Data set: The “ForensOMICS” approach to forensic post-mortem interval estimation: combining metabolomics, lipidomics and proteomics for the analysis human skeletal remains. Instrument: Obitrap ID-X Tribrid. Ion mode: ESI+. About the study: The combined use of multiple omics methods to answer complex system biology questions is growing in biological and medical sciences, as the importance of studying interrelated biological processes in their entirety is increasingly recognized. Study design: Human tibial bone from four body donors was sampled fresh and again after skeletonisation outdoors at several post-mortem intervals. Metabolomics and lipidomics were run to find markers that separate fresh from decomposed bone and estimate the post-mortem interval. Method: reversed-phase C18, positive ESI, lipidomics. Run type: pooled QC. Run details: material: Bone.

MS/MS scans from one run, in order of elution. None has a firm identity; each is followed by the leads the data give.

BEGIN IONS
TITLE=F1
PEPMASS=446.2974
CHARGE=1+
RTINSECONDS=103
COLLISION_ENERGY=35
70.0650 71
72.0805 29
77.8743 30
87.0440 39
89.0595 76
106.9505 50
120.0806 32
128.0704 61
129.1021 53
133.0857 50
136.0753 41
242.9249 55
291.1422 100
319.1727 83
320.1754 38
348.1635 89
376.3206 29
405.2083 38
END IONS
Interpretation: Small ions: 129.1021 C6H13N2O+, 120.0806 C8H10N+, 89.0595 C4H9O2+, 87.0440 C4H7O2+, 72.0805 C4H10N+, 70.0650 C4H8N+. Often a marker: 120.0806 (phenylalanine immonium), 89.0595 (polyethylene glycol unit), 70.0650 (proline immonium); isomers are possible. The spectrum may be mixed.

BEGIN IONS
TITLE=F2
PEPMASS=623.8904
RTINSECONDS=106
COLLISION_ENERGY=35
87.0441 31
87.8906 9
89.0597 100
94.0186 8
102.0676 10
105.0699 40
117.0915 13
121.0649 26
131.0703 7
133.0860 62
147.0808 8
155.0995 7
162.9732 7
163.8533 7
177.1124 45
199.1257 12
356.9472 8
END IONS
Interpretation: Small ions: 131.0703 C6H11O3+, 121.0649 C8H9O+, 117.0915 C6H13O2+, 105.0699 C8H9+, 89.0597 C4H9O2+, 87.0441 C4H7O2+. Often a marker: 89.0597 (polyethylene glycol unit); isomers are possible. The spectrum may be mixed.

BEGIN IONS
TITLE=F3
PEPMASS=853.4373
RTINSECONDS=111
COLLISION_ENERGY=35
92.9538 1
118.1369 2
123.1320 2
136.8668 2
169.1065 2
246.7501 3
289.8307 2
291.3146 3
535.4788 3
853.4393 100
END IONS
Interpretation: Ion formula probably C42H70KO15+. Another ion of the same compound would help confirm this.

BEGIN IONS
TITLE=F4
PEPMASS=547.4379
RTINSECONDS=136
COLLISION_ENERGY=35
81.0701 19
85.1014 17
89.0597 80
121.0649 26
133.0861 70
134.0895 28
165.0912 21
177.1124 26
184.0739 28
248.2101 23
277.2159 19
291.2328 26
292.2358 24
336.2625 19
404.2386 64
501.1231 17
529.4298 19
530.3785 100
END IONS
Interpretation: Small ions: 121.0649 C8H9O+, 89.0597 C4H9O2+, 85.1014 C6H13+, 81.0701 C6H9+. Often a marker: 89.0597 (polyethylene glycol unit); isomers are possible.

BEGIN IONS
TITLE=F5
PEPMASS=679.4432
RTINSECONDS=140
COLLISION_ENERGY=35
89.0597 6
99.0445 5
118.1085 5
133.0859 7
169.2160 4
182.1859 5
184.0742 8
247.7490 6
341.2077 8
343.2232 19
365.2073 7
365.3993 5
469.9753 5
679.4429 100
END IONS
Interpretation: Small ions: 99.0445 C5H7O2+, 89.0597 C4H9O2+. Often a marker: 89.0597 (polyethylene glycol unit); isomers are possible.

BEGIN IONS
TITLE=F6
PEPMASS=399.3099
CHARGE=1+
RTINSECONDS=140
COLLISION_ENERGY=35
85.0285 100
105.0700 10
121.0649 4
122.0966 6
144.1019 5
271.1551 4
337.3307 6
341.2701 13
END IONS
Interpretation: Small ions: 122.0966 C8H12N+, 105.0700 C8H9+, 85.0285 C4H5O2+.

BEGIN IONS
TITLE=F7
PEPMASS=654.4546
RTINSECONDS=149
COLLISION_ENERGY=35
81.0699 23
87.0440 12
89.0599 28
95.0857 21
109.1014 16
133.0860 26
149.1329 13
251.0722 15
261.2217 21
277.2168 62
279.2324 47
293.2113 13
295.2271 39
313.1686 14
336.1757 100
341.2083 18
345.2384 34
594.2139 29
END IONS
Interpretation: Small ions: 149.1329 C11H17+, 109.1014 C8H13+, 95.0857 C7H11+, 89.0599 C4H9O2+, 87.0440 C4H7O2+, 81.0699 C6H9+. Often a marker: 89.0599 (polyethylene glycol unit); isomers are possible.

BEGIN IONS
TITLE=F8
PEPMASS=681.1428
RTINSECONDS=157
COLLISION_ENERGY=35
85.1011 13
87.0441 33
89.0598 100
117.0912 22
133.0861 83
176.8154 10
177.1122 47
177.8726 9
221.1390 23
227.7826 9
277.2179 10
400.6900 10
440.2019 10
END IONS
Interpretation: Small ions: 117.0912 C6H13O2+, 89.0598 C4H9O2+, 87.0441 C4H7O2+, 85.1011 C6H13+. Often a marker: 89.0598 (polyethylene glycol unit); isomers are possible. The spectrum may be mixed.

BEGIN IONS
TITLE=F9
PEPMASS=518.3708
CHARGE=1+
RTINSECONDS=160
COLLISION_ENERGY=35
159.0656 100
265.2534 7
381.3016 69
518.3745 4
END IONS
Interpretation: No confident match or formula.

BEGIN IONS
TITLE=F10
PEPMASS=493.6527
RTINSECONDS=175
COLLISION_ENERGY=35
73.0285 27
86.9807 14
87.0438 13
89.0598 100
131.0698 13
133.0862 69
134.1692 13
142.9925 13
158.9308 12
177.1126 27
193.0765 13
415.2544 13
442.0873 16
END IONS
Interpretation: Small ions: 89.0598 C4H9O2+, 87.0438 C4H7O2+, 73.0285 C3H5O2+. Often a marker: 89.0598 (polyethylene glycol unit); isomers are possible.

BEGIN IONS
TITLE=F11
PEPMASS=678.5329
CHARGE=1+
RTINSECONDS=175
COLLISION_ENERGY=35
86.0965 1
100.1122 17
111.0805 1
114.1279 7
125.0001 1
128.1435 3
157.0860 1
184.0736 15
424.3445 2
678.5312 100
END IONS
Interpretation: Small ions: 128.1435 C8H18N+, 114.1279 C7H16N+, 100.1122 C6H14N+, 86.0965 C5H12N+.

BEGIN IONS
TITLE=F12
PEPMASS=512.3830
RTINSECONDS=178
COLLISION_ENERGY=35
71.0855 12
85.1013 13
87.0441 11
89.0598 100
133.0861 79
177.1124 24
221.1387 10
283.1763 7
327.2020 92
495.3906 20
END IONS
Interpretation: Small ions: 89.0598 C4H9O2+, 87.0441 C4H7O2+, 85.1013 C6H13+, 71.0855 C5H11+. Often a marker: 89.0598 (polyethylene glycol unit); isomers are possible.

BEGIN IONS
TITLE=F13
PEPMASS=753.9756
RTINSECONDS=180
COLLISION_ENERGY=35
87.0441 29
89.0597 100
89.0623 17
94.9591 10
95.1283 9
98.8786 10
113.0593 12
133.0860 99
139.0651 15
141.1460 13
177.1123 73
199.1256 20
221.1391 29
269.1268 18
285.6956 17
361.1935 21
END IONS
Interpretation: Small ions: 89.0597 C4H9O2+, 87.0441 C4H7O2+. Often a marker: 89.0597 (polyethylene glycol unit); isomers are possible. The spectrum may be mixed.

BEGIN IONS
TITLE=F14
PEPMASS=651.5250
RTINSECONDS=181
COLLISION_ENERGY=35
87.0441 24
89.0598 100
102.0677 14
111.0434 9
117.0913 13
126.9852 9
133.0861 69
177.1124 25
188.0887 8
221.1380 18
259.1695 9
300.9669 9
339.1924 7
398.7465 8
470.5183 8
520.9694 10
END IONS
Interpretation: Small ions: 117.0913 C6H13O2+, 89.0598 C4H9O2+, 87.0441 C4H7O2+. Often a marker: 89.0598 (polyethylene glycol unit); isomers are possible.

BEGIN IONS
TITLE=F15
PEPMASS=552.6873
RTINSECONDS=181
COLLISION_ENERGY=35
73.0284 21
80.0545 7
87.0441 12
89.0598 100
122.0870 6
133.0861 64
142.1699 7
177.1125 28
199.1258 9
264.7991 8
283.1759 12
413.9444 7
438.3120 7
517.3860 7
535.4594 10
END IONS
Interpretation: Small ions: 89.0598 C4H9O2+, 87.0441 C4H7O2+, 73.0284 C3H5O2+. Often a marker: 89.0598 (polyethylene glycol unit); isomers are possible. The spectrum may be mixed.

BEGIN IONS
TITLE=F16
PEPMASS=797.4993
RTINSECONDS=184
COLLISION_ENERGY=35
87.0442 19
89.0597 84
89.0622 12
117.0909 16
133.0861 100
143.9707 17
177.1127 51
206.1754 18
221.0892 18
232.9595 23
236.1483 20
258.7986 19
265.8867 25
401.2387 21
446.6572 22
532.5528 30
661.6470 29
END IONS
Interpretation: Small ions: 117.0909 C6H13O2+, 89.0597 C4H9O2+, 87.0442 C4H7O2+. Often a marker: 89.0597 (polyethylene glycol unit); isomers are possible.

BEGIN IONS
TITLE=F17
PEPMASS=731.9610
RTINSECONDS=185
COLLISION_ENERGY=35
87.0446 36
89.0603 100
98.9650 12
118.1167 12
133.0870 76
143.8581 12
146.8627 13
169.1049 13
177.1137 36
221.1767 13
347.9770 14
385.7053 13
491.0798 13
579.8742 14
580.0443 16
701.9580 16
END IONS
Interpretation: Small ions: 89.0603 C4H9O2+, 87.0446 C4H7O2+. Often a marker: 89.0603 (polyethylene glycol unit); isomers are possible. The spectrum may be mixed.

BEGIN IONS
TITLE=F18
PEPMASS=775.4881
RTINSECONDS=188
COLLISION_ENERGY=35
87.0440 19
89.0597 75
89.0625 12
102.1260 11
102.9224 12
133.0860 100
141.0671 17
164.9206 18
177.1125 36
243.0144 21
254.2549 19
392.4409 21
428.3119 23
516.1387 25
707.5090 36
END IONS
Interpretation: Small ions: 89.0597 C4H9O2+, 87.0440 C4H7O2+. Often a marker: 89.0597 (polyethylene glycol unit); isomers are possible.

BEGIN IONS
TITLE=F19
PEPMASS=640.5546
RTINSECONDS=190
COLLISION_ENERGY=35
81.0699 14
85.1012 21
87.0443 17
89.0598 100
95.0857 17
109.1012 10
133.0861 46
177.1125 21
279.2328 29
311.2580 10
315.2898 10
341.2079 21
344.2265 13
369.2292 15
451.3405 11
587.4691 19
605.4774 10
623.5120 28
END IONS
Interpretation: Small ions: 109.1012 C8H13+, 95.0857 C7H11+, 89.0598 C4H9O2+, 87.0443 C4H7O2+, 85.1012 C6H13+, 81.0699 C6H9+. Often a marker: 89.0598 (polyethylene glycol unit); isomers are possible. The spectrum may be mixed.

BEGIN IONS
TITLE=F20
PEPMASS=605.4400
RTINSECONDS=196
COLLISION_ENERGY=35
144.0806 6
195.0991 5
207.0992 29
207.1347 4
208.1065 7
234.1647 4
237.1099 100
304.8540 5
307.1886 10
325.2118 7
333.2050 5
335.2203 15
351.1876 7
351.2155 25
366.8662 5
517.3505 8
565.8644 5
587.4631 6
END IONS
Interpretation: Small ions: 144.0806 C10H10N+.

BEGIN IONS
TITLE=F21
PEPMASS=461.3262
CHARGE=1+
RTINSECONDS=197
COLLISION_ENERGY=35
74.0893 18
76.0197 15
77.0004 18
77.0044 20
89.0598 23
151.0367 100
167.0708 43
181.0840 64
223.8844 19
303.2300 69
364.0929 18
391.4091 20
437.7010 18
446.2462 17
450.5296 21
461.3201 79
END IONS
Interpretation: Small ions: 167.0708 C9H11O3+, 89.0598 C4H9O2+. Often a marker: 89.0598 (polyethylene glycol unit); isomers are possible.

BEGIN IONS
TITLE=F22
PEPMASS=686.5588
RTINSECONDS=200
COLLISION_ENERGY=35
81.0699 18 C6H9+
83.0856 13 C6H11+
95.0856 16 C7H11+
97.1012 16 C7H13+
109.1013 22 C8H13+
125.0961 13 C8H13O+
227.1281 25 C12H19O4+
229.1438 36 C12H21O4+
269.1753 22 C15H25O4+
339.2904 100 C21H39O3+
351.2542 16 C21H35O4+
387.2396 13 C20H35O7+
493.3902 45
509.3852 18
533.4214 49
615.4996 22 C39H67O5+ (loss of H9NO3)
633.5097 19 C39H69O6+ (loss of 2 H2O + NH3)
651.4845 24
END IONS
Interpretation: Ion formula probably C39H76NO8+.

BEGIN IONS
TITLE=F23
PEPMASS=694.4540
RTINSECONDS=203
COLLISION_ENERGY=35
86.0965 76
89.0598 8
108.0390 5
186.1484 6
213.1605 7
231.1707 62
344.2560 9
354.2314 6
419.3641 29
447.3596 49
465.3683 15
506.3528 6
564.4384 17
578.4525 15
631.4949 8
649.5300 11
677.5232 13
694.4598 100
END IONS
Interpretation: Small ions: 89.0598 C4H9O2+, 86.0965 C5H12N+. Often a marker: 86.0965 (leucine or isoleucine immonium); isomers are possible.

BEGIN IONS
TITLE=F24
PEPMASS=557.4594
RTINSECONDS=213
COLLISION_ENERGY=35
73.0651 10 C4H9O+
77.9376 10
85.1013 9 C6H13+
87.0443 10 C4H7O2+
89.0597 100
133.0861 94
134.0893 11
157.0850 11 C8H13O3+
164.1642 9
177.1124 48
190.1611 10
199.1255 13
221.1388 11
250.0530 10
300.2580 9
371.2281 13
399.1363 8
409.9985 11
END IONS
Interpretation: Ion formula probably C36H61O4+. Another ion of the same compound would help confirm this. Confidence 0.52. The spectrum may be mixed.

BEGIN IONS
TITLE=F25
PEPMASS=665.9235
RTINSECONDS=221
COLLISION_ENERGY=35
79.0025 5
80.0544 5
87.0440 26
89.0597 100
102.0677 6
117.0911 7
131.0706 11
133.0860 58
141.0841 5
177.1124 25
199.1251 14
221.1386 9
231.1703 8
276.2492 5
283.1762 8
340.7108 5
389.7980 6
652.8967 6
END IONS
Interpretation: Small ions: 131.0706 C6H11O3+, 117.0911 C6H13O2+, 89.0597 C4H9O2+, 87.0440 C4H7O2+. Often a marker: 89.0597 (polyethylene glycol unit); isomers are possible. The spectrum may be mixed.
